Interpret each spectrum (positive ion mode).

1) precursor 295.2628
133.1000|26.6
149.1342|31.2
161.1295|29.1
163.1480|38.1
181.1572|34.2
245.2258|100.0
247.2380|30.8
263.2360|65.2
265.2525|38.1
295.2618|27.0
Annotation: Mass differences fit CH2O to 265.2525, CH4O to 263.2360. Best ion formula, uncertain: C19H35O2+. This scan alone may not settle the call. (p = 0.89). It comes off at 661 s.

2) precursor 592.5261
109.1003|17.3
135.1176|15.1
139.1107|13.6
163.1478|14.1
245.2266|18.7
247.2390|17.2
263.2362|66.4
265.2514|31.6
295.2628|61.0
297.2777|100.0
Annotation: Best ion formula, uncertain: C35H71NNaO4+. Another ion of the same compound would help confirm this. (p = 0.55). It comes off at 677 s.

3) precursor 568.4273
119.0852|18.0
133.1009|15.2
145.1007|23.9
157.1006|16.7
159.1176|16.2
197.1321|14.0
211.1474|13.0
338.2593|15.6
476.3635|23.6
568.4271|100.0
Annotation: Fragments with one fitting formula: 157.1006 C12H13+, 145.1007 C11H13+, 133.1009 C10H13+, 119.0852 C9H11+. It comes off at 666 s.

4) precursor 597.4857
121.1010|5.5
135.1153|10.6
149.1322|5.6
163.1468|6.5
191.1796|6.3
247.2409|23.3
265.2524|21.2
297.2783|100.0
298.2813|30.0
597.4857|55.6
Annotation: Fragments with one fitting formula: 163.1468 C12H19+, 149.1322 C11H17+, 121.1010 C9H13+. It comes off at 673 s.

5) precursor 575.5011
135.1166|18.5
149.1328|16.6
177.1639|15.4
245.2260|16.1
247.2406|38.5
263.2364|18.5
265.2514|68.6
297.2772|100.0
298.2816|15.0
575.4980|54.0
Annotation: Ion C35H68NaO4+, likely [M+Na]+ of C35H68O4; structure open. Class: Fatty Acyls. This scan alone may not settle the call. (p = 0.70). It comes off at 671 s.
Structure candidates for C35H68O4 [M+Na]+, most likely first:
3-hexadecanoyloxypropyl hexadecanoate, CCCCCCCCCCCCCCCC(=O)OCCCOC(=O)CCCCCCCCCCCCCCC, p=5%
2-hexadecanoyloxypropyl hexadecanoate, CCCCCCCCCCCCCCCC(=O)OCC(C)OC(=O)CCCCCCCCCCCCCCC, p=3%
methyl 18-hexadecanoyloxyoctadecanoate, CCCCCCCCCCCCCCCC(=O)OCCCCCCCCCCCCCCCCCC(=O)OC, p=3%
something else, p=89%

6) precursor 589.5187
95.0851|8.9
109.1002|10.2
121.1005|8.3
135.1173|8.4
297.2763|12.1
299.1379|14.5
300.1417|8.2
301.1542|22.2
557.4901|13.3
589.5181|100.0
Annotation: Mass differences fit CH4O to 557.4901. Assigned ions: 557.4901 C37H65O3+, 297.2763 C19H37O2+. Best ion formula, uncertain: C38H69O4+. (p = 0.54). It comes off at 656 s.

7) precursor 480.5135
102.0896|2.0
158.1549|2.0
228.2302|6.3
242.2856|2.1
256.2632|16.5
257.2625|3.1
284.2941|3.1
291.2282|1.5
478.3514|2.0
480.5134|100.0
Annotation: Ion C32H66NO+, likely [M+H]+ of C32H65NO; structure open. Class: Fatty Acyls. This scan alone may not settle the call. (p = 0.84). It comes off at 656 s.
Structure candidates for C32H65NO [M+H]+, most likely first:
N-hexadecylhexadecanamide, CCCCCCCCCCCCCCCCNC(=O)CCCCCCCCCCCCCCC, p=46%
N-octadecyltetradecanamide, CCCCCCCCCCCCCCCCCCNC(=O)CCCCCCCCCCCCC, p=15%
N-tetradecyloctadecanamide, CCCCCCCCCCCCCCCCCC(=O)NCCCCCCCCCCCCCC, p=9%
something else, p=30%

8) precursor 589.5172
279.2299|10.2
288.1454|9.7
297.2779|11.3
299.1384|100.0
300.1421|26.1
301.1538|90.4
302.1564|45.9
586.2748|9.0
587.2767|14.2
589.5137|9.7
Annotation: Best ion formula, uncertain: C38H69O4+. This scan alone may not settle the call. Much of the strong signal is not assigned to this ion. It comes off at 658 s.

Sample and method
Source: Homo sapiens
MS platform: maXis
Study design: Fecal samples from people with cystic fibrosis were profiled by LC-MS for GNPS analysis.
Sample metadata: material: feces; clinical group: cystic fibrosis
Data set: CF Fecal study
Tags: cystic fibrosis, fecal
MassIVE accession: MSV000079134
